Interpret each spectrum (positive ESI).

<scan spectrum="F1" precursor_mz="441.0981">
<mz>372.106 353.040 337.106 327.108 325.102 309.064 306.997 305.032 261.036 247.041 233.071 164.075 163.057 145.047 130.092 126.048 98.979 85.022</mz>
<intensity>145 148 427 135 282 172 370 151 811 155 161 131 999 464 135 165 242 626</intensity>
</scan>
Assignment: Losses from the precursor: C6H12O6 to 261.036. Formula candidates: C22H16F3N4OS+ (93% of fragment height). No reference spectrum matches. Observed at 0.3 min.

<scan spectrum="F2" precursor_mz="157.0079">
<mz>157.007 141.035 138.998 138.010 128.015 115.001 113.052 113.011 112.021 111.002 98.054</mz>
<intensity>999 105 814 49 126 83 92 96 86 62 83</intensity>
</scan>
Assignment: Losses from the precursor: H2O to 138.998. No confident formula. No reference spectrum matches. Observed at 0.3 min.

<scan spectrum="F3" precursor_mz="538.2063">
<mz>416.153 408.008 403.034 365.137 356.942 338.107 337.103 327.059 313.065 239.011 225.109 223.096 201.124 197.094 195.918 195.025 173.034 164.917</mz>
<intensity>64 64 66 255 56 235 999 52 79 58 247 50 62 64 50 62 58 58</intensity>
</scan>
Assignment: Best ion formula, uncertain: C29H32NO9+. Confidence 0.59. Observed at 1.2 min.
Fragment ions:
  365.137 C22H21O5+
  337.103 C20H17O5+
  225.109 C12H17O4+
  223.096 C12H15O4+
  197.094 C14H13O+

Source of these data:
Sample origin: Homo sapiens
Acquired on: maXis
Study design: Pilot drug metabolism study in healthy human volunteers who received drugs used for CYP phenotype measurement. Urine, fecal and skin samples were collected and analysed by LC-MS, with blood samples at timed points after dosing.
Clinical group: healthy
Material: skin
Study: DrugMetabolism
Tags: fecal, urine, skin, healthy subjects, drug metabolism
